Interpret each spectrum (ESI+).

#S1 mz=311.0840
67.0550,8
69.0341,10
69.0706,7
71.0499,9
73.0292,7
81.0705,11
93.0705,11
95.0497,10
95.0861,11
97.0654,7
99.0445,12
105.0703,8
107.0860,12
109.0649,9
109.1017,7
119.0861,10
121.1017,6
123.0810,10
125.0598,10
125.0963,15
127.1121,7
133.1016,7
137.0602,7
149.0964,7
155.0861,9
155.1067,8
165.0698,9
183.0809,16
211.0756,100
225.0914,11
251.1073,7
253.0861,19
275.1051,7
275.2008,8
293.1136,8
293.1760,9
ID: Reads as metal adduct ion. Eluted at 2.6 min.

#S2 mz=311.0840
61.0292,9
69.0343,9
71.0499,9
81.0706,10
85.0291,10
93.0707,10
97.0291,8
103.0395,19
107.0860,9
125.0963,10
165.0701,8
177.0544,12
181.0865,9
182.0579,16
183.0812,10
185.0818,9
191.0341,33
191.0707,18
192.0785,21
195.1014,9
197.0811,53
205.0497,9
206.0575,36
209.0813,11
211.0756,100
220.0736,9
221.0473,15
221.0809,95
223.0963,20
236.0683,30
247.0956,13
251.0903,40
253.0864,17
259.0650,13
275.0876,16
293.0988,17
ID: Probably not a sample metabolite as such: calcium adduct ion, CaC16H17NO3+. A better scan would help confirm this. Eluted at 2.2 min.

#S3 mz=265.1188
55.0551,36 [C4H7+]
67.0550,39 [C5H7+ (loss of C8H10N2O4)]
71.0499,41 [C4H7O+ (loss of C9H10N2O3)]
79.0550,31 [C6H7+ (loss of C7H10N2O4)]
81.0704,69 [C6H9+ (loss of C7H8N2O4)]
83.0499,23 [C5H7O+ (loss of C8H10N2O3)]
85.0655,36 [C5H9O+ (loss of C8H8N2O3)]
91.0549,40 [C7H7+ benzyl/tropylium]
93.0705,73 [C7H9+ (loss of C6H8N2O4)]
95.0497,45 [C6H7O+ (loss of C7H10N2O3)]
95.0863,64 [C7H11+ (loss of C6H6N2O4)]
99.0446,100 [C5H7O2+ (loss of C8H10N2O2)]
105.0703,39 [C8H9+ (loss of C5H8N2O4)]
107.0860,41 [C8H11+ (loss of C5H6N2O4)]
109.0654,50 [C7H9O+ (loss of C6H8N2O3)]
119.0861,50 [C9H11+ (loss of C4H6N2O4)]
121.0648,43 [C8H9O+ (loss of C5H8N2O3)]
121.1017,30 [C9H13+ (loss of C4H4N2O4)]
123.0807,32 [C8H11O+ (loss of C5H6N2O3)]
131.0860,28 [C10H11+ (loss of C3H6N2O4)]
135.0808,49 [C9H11O+ (loss of C4H6N2O3)]
137.0600,26 [C8H9O2+ (loss of C5H8N2O2)]
137.0964,29 [C9H13O+ (loss of C4H4N2O3)]
143.0858,23 [C11H11+ (loss of C2H6N2O4)]
145.1013,42 [C11H13+ (loss of C2H4N2O4)]
147.0808,34 [C10H11O+ (loss of C3H6N2O3)]
159.0809,24 [C11H11O+ (loss of C2H6N2O3)]
159.1170,43 [C12H15+ (loss of CH2N2O4)]
161.0966,36 [C11H13O+ (loss of C2H4N2O3)]
165.0913,22 [C10H13O2+ (loss of C3H4N2O2)]
187.1122,33
189.0911,28 [C12H13O2+ (loss of CH4N2O2)]
205.1229,63
207.1021,36 [C12H15O3+ (loss of CH2N2O)]
229.1229,27
247.1328,85
ID: [M+H]+ of C13H16N2O4, probably Phenylacetylglutamine, NC(=O)CCC(NC(=O)Cc1ccccc1)C(=O)O. A better scan would help confirm this. Eluted at 2.1 min.
Structure candidates for C13H16N2O4 [M+H]+, most likely first: Phenylacetylglutamine, NC(=O)CCC(NC(=O)Cc1ccccc1)C(=O)O 72%; none of these 28%

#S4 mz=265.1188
55.0552,34 [C4H7+]
57.0709,31 [C4H9+]
67.0550,46 [C5H7+ (loss of C8H10N2O4)]
69.0709,33 [C5H9+ (loss of C8H8N2O4)]
71.0500,43 [C4H7O+ (loss of C9H10N2O3)]
81.0705,83 [C6H9+ (loss of C7H8N2O4)]
83.0499,35 [C5H7O+ (loss of C8H10N2O3)]
84.0452,44 [C4H6NO+ (loss of C9H11NO3)]
85.0654,58 [C5H9O+ (loss of C8H8N2O3)]
91.0548,69 [C7H7+ benzyl/tropylium]
93.0704,100 [C7H9+ (loss of C6H8N2O4)]
95.0497,58 [C6H7O+ (loss of C7H10N2O3)]
95.0860,63 [C7H11+ (loss of C6H6N2O4)]
99.0445,87 [C5H7O2+ (loss of C8H10N2O2)]
105.0703,58 [C8H9+ (loss of C5H8N2O4)]
107.0861,57 [C8H11+ (loss of C5H6N2O4)]
109.0653,55 [C7H9O+ (loss of C6H8N2O3)]
119.0858,70 [C9H11+ (loss of C4H6N2O4)]
121.0650,50 [C8H9O+ (loss of C5H8N2O3)]
121.1015,54 [C9H13+ (loss of C4H4N2O4)]
123.0811,36 [C8H11O+ (loss of C5H6N2O3)]
130.0502,92 [C5H8NO3+ (loss of C8H9NO)]
131.0858,46 [C10H11+ (loss of C3H6N2O4)]
133.1020,32 [C10H13+ (loss of C3H4N2O4)]
135.0808,43 [C9H11O+ (loss of C4H6N2O3)]
145.1017,42 [C11H13+ (loss of C2H4N2O4)]
147.0805,52 [C10H11O+ (loss of C3H6N2O3)]
149.0970,33 [C10H13O+ (loss of C3H4N2O3)]
159.1167,55 [C12H15+ (loss of CH2N2O4)]
161.0963,46 [C11H13O+ (loss of C2H4N2O3)]
165.0916,38 [C10H13O2+ (loss of C3H4N2O2)]
187.1118,56
205.1217,60
229.1229,32
247.1326,79
247.1710,31
ID: [M+H]+ of C13H16N2O4, probably Phenylacetylglutamine, NC(=O)CCC(NC(=O)Cc1ccccc1)C(=O)O. Class: Carboxylic acids and derivatives. A better scan would help confirm this. Eluted at 1.7 min.
Structure candidates for C13H16N2O4 [M+H]+, most likely first: Phenylacetylglutamine, NC(=O)CCC(NC(=O)Cc1ccccc1)C(=O)O 74%; none of these 26%

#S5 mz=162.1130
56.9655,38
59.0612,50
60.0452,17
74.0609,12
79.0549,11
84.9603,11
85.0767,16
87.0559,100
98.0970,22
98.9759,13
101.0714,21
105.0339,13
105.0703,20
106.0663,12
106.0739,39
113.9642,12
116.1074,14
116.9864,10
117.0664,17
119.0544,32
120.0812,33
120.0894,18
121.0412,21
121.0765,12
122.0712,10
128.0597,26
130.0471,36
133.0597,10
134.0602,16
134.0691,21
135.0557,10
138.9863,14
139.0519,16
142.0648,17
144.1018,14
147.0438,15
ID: Tentative composition C7H16NO3+. A better scan would help confirm this. Much of the strong signal is not assigned to this ion. Eluted at 2.7 min.

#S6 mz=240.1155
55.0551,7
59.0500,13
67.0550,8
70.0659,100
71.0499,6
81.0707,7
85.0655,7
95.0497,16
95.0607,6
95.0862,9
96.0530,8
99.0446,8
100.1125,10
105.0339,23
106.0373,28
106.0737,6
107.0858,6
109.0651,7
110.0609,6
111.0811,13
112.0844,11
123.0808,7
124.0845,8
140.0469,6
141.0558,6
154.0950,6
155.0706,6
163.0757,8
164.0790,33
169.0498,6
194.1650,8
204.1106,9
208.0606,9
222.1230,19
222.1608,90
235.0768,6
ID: Small ions: 111.0811 C7H11O+, 110.0609 C6H8NO+, 107.0858 C8H11+, 100.1125 C6H14N+, 95.0862 C7H11+, 95.0607 C5H7N2+, 95.0497 C6H7O+, 85.0655 C5H9O+, 81.0707 C6H9+, 71.0499 C4H7O+, 70.0659 C4H8N+, 67.0550 C5H7+, 59.0500 C3H7O+, 55.0551 C4H7+. No formula scored well. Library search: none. Eluted at 2.8 min.

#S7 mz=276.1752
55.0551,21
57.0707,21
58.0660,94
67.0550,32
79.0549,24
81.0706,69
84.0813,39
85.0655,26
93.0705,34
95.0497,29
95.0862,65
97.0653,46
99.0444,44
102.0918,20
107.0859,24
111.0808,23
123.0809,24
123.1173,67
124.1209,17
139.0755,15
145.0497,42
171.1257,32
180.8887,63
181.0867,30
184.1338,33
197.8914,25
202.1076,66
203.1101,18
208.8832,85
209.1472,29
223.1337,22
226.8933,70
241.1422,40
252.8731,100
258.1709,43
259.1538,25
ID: Small ions: 123.1173 C9H15+, 95.0862 C7H11+, 93.0705 C7H9+, 85.0655 C5H9O+, 84.0813 C5H10N+, 81.0706 C6H9+, 79.0549 C6H7+, 67.0550 C5H7+, 58.0660 C3H8N+, 57.0707 C4H9+, 55.0551 C4H7+. No formula scored well. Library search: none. Eluted at 2.9 min.

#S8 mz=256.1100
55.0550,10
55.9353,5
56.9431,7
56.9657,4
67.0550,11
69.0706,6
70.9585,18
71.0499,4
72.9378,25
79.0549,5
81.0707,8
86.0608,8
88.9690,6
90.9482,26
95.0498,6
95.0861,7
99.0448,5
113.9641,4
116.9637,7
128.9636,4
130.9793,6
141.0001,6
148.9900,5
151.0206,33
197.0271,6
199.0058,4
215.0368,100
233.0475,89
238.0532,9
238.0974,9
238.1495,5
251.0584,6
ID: Probably not a sample metabolite as such: iron adduct ion, FeC10H25O2Na+. Eluted at 2.9 min.

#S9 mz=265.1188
55.0550,33 [C4H7+]
67.0551,39 [C5H7+ (loss of C8H10N2O4)]
71.0499,39 [C4H7O+ (loss of C9H10N2O3)]
79.0548,40 [C6H7+ (loss of C7H10N2O4)]
81.0705,62 [C6H9+ (loss of C7H8N2O4)]
83.0499,29 [C5H7O+ (loss of C8H10N2O3)]
85.0652,49 [C5H9O+ (loss of C8H8N2O3)]
91.0549,38 [C7H7+ benzyl/tropylium]
93.0705,81 [C7H9+ (loss of C6H8N2O4)]
95.0497,65 [C6H7O+ (loss of C7H10N2O3)]
95.0861,53 [C7H11+ (loss of C6H6N2O4)]
97.0653,29 [C6H9O+ (loss of C7H8N2O3)]
99.0445,100 [C5H7O2+ (loss of C8H10N2O2)]
105.0704,60 [C8H9+ (loss of C5H8N2O4)]
107.0859,49 [C8H11+ (loss of C5H6N2O4)]
109.0652,72 [C7H9O+ (loss of C6H8N2O3)]
111.0444,27 [C6H7O2+ (loss of C7H10N2O2)]
117.0703,29 [C9H9+ (loss of C4H8N2O4)]
119.0858,70 [C9H11+ (loss of C4H6N2O4)]
121.0652,46 [C8H9O+ (loss of C5H8N2O3)]
121.1018,32 [C9H13+ (loss of C4H4N2O4)]
123.0807,53 [C8H11O+ (loss of C5H6N2O3)]
131.0859,45 [C10H11+ (loss of C3H6N2O4)]
135.0808,44 [C9H11O+ (loss of C4H6N2O3)]
145.1017,46 [C11H13+ (loss of C2H4N2O4)]
147.0812,42 [C10H11O+ (loss of C3H6N2O3)]
149.0965,43 [C10H13O+ (loss of C3H4N2O3)]
159.1175,43 [C12H15+ (loss of CH2N2O4)]
161.0964,48 [C11H13O+ (loss of C2H4N2O3)]
165.0910,28 [C10H13O2+ (loss of C3H4N2O2)]
187.1122,49
189.0918,38 [C12H13O2+ (loss of CH4N2O2)]
205.1225,71
207.1012,36 [C12H15O3+ (loss of CH2N2O)]
229.1223,42
247.1328,91
ID: [M+H]+ of C13H16N2O4, probably Phenylacetylglutamine, NC(=O)CCC(NC(=O)Cc1ccccc1)C(=O)O. A better scan would help confirm this. Eluted at 2.5 min.
Structure candidates for C13H16N2O4 [M+H]+, most likely first: Phenylacetylglutamine, NC(=O)CCC(NC(=O)Cc1ccccc1)C(=O)O 74%; NC(=O)CCC(NC(=O)C=CC1C=CC=C1)C(=O)O (in silico) 3%; none of these 23%

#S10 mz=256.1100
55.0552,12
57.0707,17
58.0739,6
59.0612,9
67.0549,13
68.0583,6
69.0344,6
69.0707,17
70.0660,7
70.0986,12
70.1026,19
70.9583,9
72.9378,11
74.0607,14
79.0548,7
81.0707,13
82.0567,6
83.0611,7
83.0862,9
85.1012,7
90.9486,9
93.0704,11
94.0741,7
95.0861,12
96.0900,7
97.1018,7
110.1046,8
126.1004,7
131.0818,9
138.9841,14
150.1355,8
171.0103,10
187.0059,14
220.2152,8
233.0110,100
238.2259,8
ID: Probably not a sample metabolite as such: iron adduct ion, FeC10H25O2Na+. Eluted at 1.7 min.

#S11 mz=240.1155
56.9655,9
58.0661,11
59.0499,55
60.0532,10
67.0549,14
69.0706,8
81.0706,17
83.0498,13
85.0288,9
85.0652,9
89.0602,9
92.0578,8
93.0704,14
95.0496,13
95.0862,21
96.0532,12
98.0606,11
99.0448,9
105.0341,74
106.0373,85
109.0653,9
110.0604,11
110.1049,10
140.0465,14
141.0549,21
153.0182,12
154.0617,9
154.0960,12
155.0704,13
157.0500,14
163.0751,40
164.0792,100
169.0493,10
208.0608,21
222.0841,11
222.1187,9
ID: Small ions: 98.0606 C5H8NO+, 95.0862 C7H11+, 93.0704 C7H9+, 83.0498 C5H7O+, 81.0706 C6H9+, 69.0706 C5H9+, 67.0549 C5H7+, 59.0499 C3H7O+, 58.0661 C3H8N+. No formula scored well. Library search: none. Eluted at 1.2 min.

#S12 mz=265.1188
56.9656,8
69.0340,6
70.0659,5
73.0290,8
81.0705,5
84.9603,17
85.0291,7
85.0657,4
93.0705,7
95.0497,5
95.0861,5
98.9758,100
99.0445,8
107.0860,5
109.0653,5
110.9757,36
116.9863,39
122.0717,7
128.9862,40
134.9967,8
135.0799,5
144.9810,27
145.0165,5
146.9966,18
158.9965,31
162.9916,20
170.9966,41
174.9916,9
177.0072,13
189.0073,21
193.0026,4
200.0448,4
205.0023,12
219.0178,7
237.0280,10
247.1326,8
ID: Probably not a sample metabolite as such: calcium adduct ion, CaC7H21N4O4+. Eluted at 0.4 min.

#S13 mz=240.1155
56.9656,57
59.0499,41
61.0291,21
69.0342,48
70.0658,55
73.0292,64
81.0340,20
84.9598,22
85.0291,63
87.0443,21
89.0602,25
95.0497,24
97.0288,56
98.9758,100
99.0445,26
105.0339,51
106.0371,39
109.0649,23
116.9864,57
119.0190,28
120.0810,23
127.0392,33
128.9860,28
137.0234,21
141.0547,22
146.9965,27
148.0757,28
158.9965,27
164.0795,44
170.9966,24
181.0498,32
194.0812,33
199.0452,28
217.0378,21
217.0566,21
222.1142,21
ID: Reads as metal adduct ion. A better scan would help confirm this. Eluted at 0.3 min.

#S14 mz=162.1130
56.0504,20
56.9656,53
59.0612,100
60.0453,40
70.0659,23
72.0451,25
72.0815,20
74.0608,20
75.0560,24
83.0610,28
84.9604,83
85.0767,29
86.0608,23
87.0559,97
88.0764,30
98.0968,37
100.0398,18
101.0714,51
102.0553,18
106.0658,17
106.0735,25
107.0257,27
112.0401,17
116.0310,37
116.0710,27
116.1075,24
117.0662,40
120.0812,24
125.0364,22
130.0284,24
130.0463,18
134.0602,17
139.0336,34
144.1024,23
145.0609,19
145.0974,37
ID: Tentative composition C7H16NO3+. Much of the strong signal is not assigned to this ion. Eluted at 1.6 min.

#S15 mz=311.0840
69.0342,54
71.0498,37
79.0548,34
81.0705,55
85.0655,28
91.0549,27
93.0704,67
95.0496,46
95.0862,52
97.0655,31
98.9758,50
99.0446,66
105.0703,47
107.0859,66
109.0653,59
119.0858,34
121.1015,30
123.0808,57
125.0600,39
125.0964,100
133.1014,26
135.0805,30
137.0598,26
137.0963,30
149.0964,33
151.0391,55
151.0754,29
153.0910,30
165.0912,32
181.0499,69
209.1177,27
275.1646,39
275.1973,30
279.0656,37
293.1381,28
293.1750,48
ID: Small ions: 119.0858 C9H11+, 107.0859 C8H11+, 105.0703 C8H9+, 99.0446 C5H7O2+, 97.0655 C6H9O+, 95.0862 C7H11+, 93.0704 C7H9+, 91.0549 C7H7+, 85.0655 C5H9O+, 81.0705 C6H9+, 79.0548 C6H7+, 71.0498 C4H7O+, 69.0342 C4H5O+. No formula scored well. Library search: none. Eluted at 3.0 min.

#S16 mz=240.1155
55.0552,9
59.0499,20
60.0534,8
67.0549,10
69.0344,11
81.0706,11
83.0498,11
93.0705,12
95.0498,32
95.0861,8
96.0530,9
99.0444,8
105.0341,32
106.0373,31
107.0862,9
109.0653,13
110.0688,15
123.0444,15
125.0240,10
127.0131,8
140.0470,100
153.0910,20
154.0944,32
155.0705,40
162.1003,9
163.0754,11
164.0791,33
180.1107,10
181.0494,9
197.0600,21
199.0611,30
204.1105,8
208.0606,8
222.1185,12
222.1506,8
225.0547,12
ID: Small ions: 107.0862 C8H11+, 95.0861 C7H11+, 95.0498 C6H7O+, 93.0705 C7H9+, 83.0498 C5H7O+, 81.0706 C6H9+, 69.0344 C4H5O+, 67.0549 C5H7+, 59.0499 C3H7O+, 55.0552 C4H7+. No formula scored well. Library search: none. Eluted at 3.2 min.

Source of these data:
Source given for the study: chemicals
Instrument: Q Exactive Plus
Preparation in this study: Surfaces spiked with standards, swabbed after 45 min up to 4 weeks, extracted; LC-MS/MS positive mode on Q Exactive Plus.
Material: phenylacetyl L-glutamine
Setting: Glass surface
Time: 10080 min
Dose: 1 uM
Title: Swabbing Project Massive Documents data
